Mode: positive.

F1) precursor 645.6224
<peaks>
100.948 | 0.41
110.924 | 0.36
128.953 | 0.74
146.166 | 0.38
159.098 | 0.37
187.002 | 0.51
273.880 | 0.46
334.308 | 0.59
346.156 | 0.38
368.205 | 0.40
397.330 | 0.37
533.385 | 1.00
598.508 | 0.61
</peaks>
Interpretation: Ion formula C40H82N2NaO2+; adduct and structure open. This ion alone may not settle the call. Retention 39.2 min.

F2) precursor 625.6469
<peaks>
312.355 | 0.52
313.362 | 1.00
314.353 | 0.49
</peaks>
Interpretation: Ion formula probably C40H83N2O2+. What was isolated is the M+2 isotope of that ion. Retention 39.3 min.

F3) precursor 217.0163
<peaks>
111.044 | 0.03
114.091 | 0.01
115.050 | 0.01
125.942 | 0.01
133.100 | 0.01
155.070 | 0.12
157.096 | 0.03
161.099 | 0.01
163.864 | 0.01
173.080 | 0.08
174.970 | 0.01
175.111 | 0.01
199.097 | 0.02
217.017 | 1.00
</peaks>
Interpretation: Fragments with one fitting formula: 111.044 C6H7O2+. Retention 39.3 min.

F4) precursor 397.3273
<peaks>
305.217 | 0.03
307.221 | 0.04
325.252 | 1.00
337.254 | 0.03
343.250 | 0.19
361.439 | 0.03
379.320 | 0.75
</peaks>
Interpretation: Ion formula C24H45O4+; adduct and structure open. A better scan would help confirm this. Much of the strong signal is not assigned to this ion. Retention 39.3 min.

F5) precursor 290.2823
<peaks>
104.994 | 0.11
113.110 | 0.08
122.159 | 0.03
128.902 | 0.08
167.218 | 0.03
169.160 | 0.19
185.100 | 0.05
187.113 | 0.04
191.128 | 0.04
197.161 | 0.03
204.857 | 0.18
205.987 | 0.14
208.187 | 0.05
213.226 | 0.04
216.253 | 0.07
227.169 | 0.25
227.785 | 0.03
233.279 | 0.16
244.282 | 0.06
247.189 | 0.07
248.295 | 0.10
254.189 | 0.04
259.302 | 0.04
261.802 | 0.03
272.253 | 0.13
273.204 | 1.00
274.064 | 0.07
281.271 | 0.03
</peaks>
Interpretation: Ion formula probably C20H36N+. A better scan would help confirm this. Much of the strong signal is not assigned to this ion. Retention 39.5 min.

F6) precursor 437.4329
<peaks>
95.085 | 0.51 <C7H11+>
97.101 | 0.78 <C7H13+>
109.101 | 1.00 <C8H13+>
111.116 | 0.90 <C8H15+>
121.100 | 0.10 <C9H13+>
123.116 | 0.73 <C9H15+>
125.132 | 0.38 <C9H17+>
127.111 | 0.15 <C8H15O+>
135.116 | 0.08 <C10H15+>
137.132 | 0.50 <C10H17+>
139.148 | 0.13 <C10H19+>
149.132 | 0.16 <C11H17+>
151.148 | 0.64 <C11H19+>
165.163 | 0.25 <C12H21+>
179.179 | 0.13 <C13H23+>
191.179 | 0.17 <C14H23+>
193.194 | 0.13 <C14H25+>
205.195 | 0.07 <C15H25+>
233.225 | 0.10 <C17H29+>
235.240 | 0.07
239.236 | 0.29 <C16H31O+>
319.333 | 0.07
329.319 | 0.24
337.345 | 0.29 <C23H45O+>
347.329 | 0.35
365.340 | 0.65 <C24H45O2+ (loss of C5H12)>
383.349 | 0.13
419.390 | 0.11
</peaks>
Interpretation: Likely formula C29H56O2 ([M+H]+, ion C29H57O2+). Retention 39.7 min.

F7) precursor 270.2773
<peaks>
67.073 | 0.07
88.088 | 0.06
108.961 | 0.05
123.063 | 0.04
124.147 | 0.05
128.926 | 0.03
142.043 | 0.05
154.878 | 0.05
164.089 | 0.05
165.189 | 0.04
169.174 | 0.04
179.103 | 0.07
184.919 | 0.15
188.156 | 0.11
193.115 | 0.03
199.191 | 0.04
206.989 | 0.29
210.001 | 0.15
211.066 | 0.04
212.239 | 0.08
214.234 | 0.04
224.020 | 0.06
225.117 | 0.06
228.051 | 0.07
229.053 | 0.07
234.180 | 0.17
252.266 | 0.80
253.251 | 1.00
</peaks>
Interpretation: Ion formula C17H36NO+; adduct and structure open. Retention 39.8 min.

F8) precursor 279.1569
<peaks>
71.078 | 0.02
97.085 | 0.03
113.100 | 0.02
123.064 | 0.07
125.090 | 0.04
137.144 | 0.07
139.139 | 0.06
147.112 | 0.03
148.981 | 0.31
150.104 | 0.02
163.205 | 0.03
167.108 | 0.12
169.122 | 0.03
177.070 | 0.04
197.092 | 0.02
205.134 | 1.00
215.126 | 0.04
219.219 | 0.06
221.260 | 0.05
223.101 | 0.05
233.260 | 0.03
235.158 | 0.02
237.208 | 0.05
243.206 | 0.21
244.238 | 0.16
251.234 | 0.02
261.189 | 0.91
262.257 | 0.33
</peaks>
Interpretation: Ion formula C16H23O4+; adduct and structure open. A better scan would help confirm this. Much of the strong signal is not assigned to this ion. Retention 39.9 min.

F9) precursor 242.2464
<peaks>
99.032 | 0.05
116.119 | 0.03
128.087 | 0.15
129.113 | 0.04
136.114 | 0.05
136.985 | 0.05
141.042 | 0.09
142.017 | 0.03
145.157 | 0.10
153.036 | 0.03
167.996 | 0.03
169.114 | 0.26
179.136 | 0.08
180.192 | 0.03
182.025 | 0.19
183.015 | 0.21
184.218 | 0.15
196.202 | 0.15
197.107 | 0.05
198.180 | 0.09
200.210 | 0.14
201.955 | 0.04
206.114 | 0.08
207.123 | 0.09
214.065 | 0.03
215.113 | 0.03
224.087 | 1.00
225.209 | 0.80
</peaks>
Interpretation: Ion formula probably C15H32NO+. A better scan would help confirm this. Much of the strong signal is not assigned to this ion. Retention 39.9 min.

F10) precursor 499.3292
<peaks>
387.207 | 0.14 <C23H32O3P+>
443.269 | 1.00 <C27H40O3P+ (loss of C4H8)>
499.331 | 0.15 <C31H48O3P+ (precursor)>
</peaks>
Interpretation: Ion formula probably C31H48O3P+. Likely class: Benzene and substituted derivatives. Retention 40.0 min.

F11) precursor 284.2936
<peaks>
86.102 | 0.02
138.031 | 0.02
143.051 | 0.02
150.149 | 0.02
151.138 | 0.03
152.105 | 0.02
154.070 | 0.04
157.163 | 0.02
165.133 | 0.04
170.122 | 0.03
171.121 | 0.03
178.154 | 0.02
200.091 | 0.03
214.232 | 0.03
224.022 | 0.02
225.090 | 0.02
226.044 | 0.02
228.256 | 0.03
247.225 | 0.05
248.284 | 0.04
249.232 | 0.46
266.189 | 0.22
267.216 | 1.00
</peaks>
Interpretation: Ion formula probably C18H38NO+. A better scan would help confirm this. Much of the strong signal is not assigned to this ion. Retention 40.1 min.

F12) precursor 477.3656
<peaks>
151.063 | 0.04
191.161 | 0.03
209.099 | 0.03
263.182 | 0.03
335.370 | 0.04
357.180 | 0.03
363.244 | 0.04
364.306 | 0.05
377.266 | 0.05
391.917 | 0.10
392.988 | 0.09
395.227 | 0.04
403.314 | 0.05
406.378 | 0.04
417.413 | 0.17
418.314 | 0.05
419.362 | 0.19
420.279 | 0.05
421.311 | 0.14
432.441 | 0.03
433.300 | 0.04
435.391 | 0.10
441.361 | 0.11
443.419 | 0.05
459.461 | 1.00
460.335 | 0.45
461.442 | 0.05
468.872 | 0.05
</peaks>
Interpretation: Ion formula probably C28H49N2O4+. A better scan would help confirm this. Retention 40.1 min.

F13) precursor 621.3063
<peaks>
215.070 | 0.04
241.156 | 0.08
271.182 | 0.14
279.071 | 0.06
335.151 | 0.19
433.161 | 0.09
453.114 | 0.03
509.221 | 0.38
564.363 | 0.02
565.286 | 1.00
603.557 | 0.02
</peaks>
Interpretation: Ion formula C33H51O7P2+; adduct and structure open. A better scan would help confirm this. Retention 40.1 min.

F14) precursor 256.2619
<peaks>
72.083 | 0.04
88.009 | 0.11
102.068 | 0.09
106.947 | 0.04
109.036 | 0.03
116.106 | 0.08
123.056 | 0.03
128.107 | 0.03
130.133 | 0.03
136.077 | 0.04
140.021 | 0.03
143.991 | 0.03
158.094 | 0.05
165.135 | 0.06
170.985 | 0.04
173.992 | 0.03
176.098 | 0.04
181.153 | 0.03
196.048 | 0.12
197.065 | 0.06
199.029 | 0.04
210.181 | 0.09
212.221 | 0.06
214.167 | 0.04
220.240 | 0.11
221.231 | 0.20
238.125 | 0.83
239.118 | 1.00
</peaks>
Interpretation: Ion formula probably C16H34NO+. A better scan would help confirm this. Much of the strong signal is not assigned to this ion. Retention 40.2 min.

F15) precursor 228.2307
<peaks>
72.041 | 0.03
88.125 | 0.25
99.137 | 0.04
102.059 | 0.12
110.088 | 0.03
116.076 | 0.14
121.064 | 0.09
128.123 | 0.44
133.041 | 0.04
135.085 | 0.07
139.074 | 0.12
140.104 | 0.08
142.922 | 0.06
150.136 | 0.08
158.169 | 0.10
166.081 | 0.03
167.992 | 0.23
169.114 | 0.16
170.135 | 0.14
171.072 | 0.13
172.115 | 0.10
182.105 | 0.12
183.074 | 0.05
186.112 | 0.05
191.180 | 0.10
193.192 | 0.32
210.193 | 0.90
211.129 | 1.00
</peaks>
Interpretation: Ion formula probably C14H30NO+. A better scan would help confirm this. Much of the strong signal is not assigned to this ion. Retention 40.2 min.

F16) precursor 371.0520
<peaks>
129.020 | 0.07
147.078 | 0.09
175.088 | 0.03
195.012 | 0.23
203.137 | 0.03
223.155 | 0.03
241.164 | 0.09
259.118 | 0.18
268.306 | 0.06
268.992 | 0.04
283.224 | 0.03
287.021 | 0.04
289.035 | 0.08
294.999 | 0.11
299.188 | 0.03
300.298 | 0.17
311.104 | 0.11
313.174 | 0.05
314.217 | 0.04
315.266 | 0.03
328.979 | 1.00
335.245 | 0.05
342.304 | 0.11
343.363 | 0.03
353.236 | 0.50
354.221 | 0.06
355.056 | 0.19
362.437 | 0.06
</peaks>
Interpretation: Likely metal adduct ion. A better scan would help confirm this. Retention 40.3 min.

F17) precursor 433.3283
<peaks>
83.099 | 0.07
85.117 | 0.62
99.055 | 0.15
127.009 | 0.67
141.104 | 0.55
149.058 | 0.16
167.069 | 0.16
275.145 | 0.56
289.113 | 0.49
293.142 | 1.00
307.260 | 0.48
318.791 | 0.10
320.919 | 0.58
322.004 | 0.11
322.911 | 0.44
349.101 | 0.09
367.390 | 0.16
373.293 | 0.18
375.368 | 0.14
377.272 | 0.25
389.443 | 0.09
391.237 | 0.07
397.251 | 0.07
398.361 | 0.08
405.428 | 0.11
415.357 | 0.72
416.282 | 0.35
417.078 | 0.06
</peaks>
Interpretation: Ion formula probably C27H45O4+. Much of the strong signal is not assigned to this ion. Retention 40.3 min.

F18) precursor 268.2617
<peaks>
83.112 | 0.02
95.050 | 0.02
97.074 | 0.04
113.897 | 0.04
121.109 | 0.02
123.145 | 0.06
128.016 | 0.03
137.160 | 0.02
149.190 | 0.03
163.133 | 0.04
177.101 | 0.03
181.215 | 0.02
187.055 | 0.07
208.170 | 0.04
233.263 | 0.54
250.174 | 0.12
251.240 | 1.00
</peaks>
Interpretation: Ion formula probably C17H34NO+. Much of the strong signal is not assigned to this ion. Retention 40.3 min.

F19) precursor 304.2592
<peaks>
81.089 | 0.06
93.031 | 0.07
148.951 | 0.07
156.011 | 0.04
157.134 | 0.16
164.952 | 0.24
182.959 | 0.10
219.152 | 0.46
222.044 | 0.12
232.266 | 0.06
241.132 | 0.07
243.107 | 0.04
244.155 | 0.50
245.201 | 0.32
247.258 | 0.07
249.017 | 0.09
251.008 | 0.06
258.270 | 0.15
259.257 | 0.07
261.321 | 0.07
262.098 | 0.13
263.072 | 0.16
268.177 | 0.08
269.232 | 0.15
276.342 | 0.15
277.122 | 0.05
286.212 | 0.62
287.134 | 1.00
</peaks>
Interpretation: Ion formula C18H35NNaO+; adduct and structure open. This ion alone may not settle the call. Much of the strong signal is not assigned to this ion. Retention 40.3 min.

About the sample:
Sample origin: Homo sapiens
Instrument: LTQ Orbitrap Velos
Study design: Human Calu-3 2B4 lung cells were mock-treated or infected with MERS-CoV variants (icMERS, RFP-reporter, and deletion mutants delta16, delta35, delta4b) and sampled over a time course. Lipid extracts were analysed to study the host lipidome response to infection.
Material: Calu-3 2B4 cells
Time: 12 hours
Method: lipidomics, positive mode
Treatment: MERS-CoV delta35 mutant infection
Dataset: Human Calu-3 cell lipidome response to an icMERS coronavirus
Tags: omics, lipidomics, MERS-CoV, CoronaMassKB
